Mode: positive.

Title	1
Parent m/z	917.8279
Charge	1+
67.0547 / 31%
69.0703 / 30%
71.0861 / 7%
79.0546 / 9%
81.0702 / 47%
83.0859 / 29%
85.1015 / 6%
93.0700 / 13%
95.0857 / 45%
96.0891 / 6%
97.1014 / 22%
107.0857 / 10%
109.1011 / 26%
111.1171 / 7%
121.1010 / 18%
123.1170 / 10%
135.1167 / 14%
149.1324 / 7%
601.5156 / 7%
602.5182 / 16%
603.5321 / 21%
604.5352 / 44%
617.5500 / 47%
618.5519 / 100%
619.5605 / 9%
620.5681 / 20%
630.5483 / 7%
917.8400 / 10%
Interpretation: Best ion formula, uncertain: C57H109N2O6+. Another ion of the same compound would help confirm this. (p = 0.65). Observed at 990 s.
Peaks: 630.5483: C40H72NO4+; 619.5605: C35H75N2O6+; 617.5500: C40H73O4+; 603.5321: C34H71N2O6+; 601.5156: C34H69N2O6+; 149.1324: C11H17+; 135.1167: C10H15+; 123.1170: C9H15+; 121.1010: C9H13+; 111.1171: C8H15+; 109.1011: C8H13+; 107.0857: C8H11+; 97.1014: C7H13+; 95.0857: C7H11+; 93.0700: C7H9+; 85.1015: C6H13+; 83.0859: C6H11+; 81.0702: C6H9+; 79.0546: C6H7+; 71.0861: C5H11+; 69.0703: C5H9+; 67.0547: C5H7+

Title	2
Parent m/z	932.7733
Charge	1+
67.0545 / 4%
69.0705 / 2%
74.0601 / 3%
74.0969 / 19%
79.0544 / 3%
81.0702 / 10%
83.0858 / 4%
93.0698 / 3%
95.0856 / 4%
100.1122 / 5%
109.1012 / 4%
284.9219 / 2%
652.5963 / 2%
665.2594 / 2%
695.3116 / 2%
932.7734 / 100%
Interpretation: Best ion formula, uncertain: C59H104NaO6+. What was isolated is the M+1 isotope of that ion. (p = 0.72). Observed at 969 s.

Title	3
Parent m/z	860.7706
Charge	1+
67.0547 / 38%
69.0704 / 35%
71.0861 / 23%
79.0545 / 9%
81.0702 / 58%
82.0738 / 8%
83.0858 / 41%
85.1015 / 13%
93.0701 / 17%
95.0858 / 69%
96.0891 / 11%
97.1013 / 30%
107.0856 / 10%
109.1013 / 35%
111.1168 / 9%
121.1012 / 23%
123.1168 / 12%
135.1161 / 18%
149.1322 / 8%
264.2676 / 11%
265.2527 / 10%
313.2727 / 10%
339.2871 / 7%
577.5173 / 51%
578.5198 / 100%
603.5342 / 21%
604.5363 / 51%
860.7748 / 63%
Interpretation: Low-mass fragments fit 149.1322 C11H17+, 123.1168 C9H15+, 121.1012 C9H13+, 111.1168 C8H15+, 109.1013 C8H13+, 107.0856 C8H11+, 97.1013 C7H13+, 95.0858 C7H11+, 93.0701 C7H9+, 85.1015 C6H13+, 83.0858 C6H11+, 81.0702 C6H9+, 79.0545 C6H7+, 71.0861 C5H11+, 69.0704 C5H9+, 67.0547 C5H7+. No confident formula. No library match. Observed at 985 s.

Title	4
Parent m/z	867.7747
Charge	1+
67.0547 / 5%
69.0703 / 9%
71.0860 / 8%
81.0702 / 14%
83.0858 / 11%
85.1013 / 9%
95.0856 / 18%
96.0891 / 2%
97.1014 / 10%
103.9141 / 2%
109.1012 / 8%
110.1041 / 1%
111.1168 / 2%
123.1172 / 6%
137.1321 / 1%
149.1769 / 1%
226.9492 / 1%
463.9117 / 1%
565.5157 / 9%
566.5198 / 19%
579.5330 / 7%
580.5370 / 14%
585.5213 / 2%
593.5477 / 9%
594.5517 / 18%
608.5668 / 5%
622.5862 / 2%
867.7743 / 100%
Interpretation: The ion is C55H104NaO5+. Another ion of the same compound would help confirm this. (p = 0.98). Observed at 1011 s.
Peaks: 867.7743: C55H104NaO5+ (precursor); 593.5477: C36H74NaO4+; 585.5213: C37H70NaO3+; 565.5157: C34H70NaO4+; 137.1321: C10H17+; 123.1172: C9H15+; 111.1168: C8H15+; 109.1012: C8H13+; 97.1014: C7H13+; 95.0856: C7H11+; 85.1013: C6H13+; 83.0858: C6H11+; 81.0702: C6H9+; 71.0860: C5H11+; 69.0703: C5H9+; 67.0547: C5H7+

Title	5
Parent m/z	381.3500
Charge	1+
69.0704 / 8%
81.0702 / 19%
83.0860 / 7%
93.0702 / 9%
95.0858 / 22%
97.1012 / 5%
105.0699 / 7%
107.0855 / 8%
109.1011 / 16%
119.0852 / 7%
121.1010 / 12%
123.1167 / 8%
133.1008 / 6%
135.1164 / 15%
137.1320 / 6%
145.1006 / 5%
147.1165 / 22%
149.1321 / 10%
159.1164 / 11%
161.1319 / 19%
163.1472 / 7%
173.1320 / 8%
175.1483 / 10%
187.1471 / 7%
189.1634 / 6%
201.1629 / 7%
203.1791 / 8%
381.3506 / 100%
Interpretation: Ion C28H45+, likely [M+H-H2O]+ of C28H46O; structure open. (p = 0.72). Observed at 957 s.
Peaks: 381.3506: C28H45+ (precursor); 203.1791: C15H23+; 201.1629: C15H21+; 189.1634: C14H21+; 175.1483: C13H19+; 173.1320: C13H17+; 161.1319: C12H17+; 159.1164: C12H15+; 149.1321: C11H17+; 147.1165: C11H15+; 145.1006: C11H13+; 137.1320: C10H17+; 135.1164: C10H15+; 133.1008: C10H13+; 123.1167: C9H15+; 121.1010: C9H13+; 119.0852: C9H11+; 109.1011: C8H13+; 107.0855: C8H11+; 105.0699: C8H9+; 97.1012: C7H13+; 95.0858: C7H11+; 93.0702: C7H9+; 83.0860: C6H11+; 81.0702: C6H9+; 69.0704: C5H9+
Candidates for C28H46O [M+H-H2O]+, with the chance of each: 24-Methylenecholesterol, C=C(CCC(C)C1CCC2C3CC=C4CC(O)CCC4(C)C3CCC12C)C(C)C (0.12); other (0.88)

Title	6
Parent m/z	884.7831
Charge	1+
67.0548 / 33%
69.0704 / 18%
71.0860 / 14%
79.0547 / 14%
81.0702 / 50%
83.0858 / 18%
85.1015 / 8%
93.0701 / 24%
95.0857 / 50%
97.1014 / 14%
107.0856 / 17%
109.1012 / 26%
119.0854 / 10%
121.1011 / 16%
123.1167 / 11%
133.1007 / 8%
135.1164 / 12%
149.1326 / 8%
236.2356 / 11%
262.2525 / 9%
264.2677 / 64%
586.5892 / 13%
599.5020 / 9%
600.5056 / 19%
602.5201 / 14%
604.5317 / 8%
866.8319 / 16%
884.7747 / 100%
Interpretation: Low-mass fragments fit 149.1326 C11H17+, 135.1164 C10H15+, 133.1007 C10H13+, 123.1167 C9H15+, 121.1011 C9H13+, 119.0854 C9H11+, 109.1012 C8H13+, 107.0856 C8H11+, 97.1014 C7H13+, 95.0857 C7H11+, 93.0701 C7H9+, 85.1015 C6H13+, 83.0858 C6H11+, 81.0702 C6H9+, 79.0547 C6H7+, 71.0860 C5H11+, 69.0704 C5H9+, 67.0548 C5H7+. No confident formula. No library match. Observed at 969 s.

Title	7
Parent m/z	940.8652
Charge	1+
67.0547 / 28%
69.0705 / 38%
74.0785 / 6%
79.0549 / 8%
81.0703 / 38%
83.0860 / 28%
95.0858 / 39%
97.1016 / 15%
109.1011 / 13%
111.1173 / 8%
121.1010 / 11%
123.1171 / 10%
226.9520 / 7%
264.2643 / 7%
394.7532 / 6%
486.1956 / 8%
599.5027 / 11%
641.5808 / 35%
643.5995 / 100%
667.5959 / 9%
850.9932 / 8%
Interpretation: Best ion formula, uncertain: C61H114NO5+. (p = 0.81). Observed at 1012 s.
Peaks: 599.5027: C39H67O4+; 123.1171: C9H15+; 121.1010: C9H13+; 111.1173: C8H15+; 109.1011: C8H13+; 97.1016: C7H13+; 95.0858: C7H11+; 83.0860: C6H11+; 81.0703: C6H9+; 79.0549: C6H7+; 69.0705: C5H9+; 67.0547: C5H7+

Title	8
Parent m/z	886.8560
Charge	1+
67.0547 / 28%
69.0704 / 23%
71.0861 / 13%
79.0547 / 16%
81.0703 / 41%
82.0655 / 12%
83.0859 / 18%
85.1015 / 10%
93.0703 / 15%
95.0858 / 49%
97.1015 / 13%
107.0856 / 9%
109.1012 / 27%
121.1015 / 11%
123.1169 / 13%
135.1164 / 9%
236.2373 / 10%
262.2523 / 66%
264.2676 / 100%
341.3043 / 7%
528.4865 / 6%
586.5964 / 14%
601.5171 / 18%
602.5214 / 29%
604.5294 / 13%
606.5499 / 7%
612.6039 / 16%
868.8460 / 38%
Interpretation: Ion C58H112NO4+, likely [M+H]+ of C58H111NO4; structure open. (p = 0.84). Observed at 988 s.
Peaks: 868.8460: C58H110NO3+; 604.5294: C38H70NO4+; 341.3043: C21H41O3+; 262.2523: C18H32N+; 236.2373: C16H30N+; 135.1164: C10H15+; 123.1169: C9H15+; 121.1015: C9H13+; 109.1012: C8H13+; 107.0856: C8H11+; 97.1015: C7H13+; 95.0858: C7H11+; 93.0703: C7H9+; 85.1015: C6H13+; 83.0859: C6H11+; 82.0655: C5H8N+; 81.0703: C6H9+; 79.0547: C6H7+; 71.0861: C5H11+; 69.0704: C5H9+; 67.0547: C5H7+
Candidates for C58H111NO4 [M+H]+, with the chance of each: CCCCCCCCC=CCCCCCCCCCCCCCC(=O)NC(COC(=O)CCCCCCCCCCCCCCC)C(O)C=CCCCCCCCCCCCCC (0.28); CCCCCCCCC=CCCCCCCCCCCCCCC(=O)OCC(NC(=O)CCCCCCCCCCCCCCC)C(O)C=CCCCCCCCCCCCCC (0.07); other (0.65)

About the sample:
Organism: Homo sapiens
Mass spectrometer: Q-Exactive HF
Time: after training
Treatment: after mindfulness training
Dataset: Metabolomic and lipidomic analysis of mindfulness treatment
